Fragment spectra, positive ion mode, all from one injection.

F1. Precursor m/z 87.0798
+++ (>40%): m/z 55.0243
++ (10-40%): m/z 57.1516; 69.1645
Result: Composition C5H11O+; not identified further. This scan alone may not settle the call. Much of the strong signal is not assigned to this ion. tR 13.3 min.

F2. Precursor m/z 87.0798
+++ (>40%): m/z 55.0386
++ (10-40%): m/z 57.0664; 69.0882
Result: Ion formula probably C5H11O+. This scan alone may not settle the call. Much of the strong signal is not assigned to this ion. tR 13.3 min.

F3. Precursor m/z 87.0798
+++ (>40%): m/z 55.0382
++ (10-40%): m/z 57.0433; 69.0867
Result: Ion formula probably C5H11O+. This scan alone may not settle the call. Much of the strong signal is not assigned to this ion. tR 13.4 min.

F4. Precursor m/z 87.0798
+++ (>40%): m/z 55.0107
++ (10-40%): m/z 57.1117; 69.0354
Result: Ion formula probably C5H11O+. This scan alone may not settle the call. Much of the strong signal is not assigned to this ion. tR 13.4 min.

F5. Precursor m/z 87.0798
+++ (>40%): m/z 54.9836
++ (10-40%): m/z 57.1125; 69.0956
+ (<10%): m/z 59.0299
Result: Ion formula probably C5H11O+. This scan alone may not settle the call. Much of the strong signal is not assigned to this ion. tR 13.5 min.

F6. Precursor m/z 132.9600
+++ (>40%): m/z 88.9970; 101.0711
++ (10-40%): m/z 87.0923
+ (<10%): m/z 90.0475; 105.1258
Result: Reads as inorganic or metal-containing ion. This scan alone may not settle the call. (p = 0.78). tR 13.6 min.

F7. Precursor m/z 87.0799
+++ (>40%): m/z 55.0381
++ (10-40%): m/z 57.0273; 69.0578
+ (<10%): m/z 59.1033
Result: Ion formula probably C5H11O+. This scan alone may not settle the call. Much of the strong signal is not assigned to this ion. tR 13.6 min.

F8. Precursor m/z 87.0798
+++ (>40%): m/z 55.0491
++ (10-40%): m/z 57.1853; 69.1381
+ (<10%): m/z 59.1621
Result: Composition C5H11O+; not identified further. This scan alone may not settle the call. Much of the strong signal is not assigned to this ion. tR 13.7 min.

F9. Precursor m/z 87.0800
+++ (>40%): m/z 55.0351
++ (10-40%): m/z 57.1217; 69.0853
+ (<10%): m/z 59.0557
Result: Ion formula probably C5H11O+. This scan alone may not settle the call. Much of the strong signal is not assigned to this ion. tR 13.7 min.

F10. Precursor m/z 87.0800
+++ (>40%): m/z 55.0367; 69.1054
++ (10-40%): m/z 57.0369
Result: Ion formula probably C5H11O+. This scan alone may not settle the call. Much of the strong signal is not assigned to this ion. tR 13.7 min.

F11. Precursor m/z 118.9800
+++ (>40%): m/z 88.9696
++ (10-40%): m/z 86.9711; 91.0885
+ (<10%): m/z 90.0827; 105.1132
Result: Reads as inorganic or metal-containing ion. (p = 0.80). tR 13.7 min.

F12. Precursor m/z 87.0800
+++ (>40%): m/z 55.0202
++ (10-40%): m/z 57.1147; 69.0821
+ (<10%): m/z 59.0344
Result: Ion formula probably C5H11O+. This scan alone may not settle the call. Much of the strong signal is not assigned to this ion. tR 13.7 min.

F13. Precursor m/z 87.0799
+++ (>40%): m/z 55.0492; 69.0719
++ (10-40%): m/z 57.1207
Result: Composition C5H11O+; not identified further. This scan alone may not settle the call. Much of the strong signal is not assigned to this ion. tR 13.7 min.

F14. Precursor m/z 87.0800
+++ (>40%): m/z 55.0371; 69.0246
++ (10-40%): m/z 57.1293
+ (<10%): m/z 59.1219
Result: Composition C5H11O+; not identified further. This scan alone may not settle the call. Much of the strong signal is not assigned to this ion. tR 13.8 min.

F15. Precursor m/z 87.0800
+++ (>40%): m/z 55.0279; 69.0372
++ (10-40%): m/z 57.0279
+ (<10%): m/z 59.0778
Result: Composition C5H11O+; not identified further. This scan alone may not settle the call. Much of the strong signal is not assigned to this ion. tR 13.8 min.

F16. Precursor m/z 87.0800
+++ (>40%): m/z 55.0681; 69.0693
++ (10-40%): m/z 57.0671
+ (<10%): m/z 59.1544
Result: Ion formula probably C5H11O+. This scan alone may not settle the call. Much of the strong signal is not assigned to this ion. tR 13.9 min.

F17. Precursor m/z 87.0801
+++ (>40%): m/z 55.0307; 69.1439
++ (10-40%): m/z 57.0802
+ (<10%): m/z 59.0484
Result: Composition C5H11O+; not identified further. This scan alone may not settle the call. Much of the strong signal is not assigned to this ion. tR 13.9 min.

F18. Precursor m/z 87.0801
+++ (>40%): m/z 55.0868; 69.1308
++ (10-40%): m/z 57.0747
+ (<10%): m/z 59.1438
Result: Composition C5H11O+; not identified further. This scan alone may not settle the call. Much of the strong signal is not assigned to this ion. tR 13.9 min.

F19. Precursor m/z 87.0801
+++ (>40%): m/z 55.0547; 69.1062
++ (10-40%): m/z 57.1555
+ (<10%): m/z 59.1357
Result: Ion C5H11O+, likely [M+H]+ of C5H10O; structure open. Class: Organooxygen compounds. This scan alone may not settle the call. (p = 0.93). tR 14.0 min.
Structure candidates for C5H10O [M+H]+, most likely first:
- Pentanal, CCCCC=O: 6%
- 2-Pentanone, CCCC(C)=O: 5%
- Isovaleraldehyde, CC(C)CC=O: 4%
- none of these: 85%
Peak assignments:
- 55.0547 C4H7+ (CH4O lost)

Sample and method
Instrument: LTQ Orbitrap Velos (Thermo Scientific)
Preparation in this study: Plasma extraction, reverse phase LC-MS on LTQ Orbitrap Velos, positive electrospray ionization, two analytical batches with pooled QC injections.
Run type: pooled QC
Project: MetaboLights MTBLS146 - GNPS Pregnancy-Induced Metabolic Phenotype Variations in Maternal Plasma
Tags: Homo sapiens
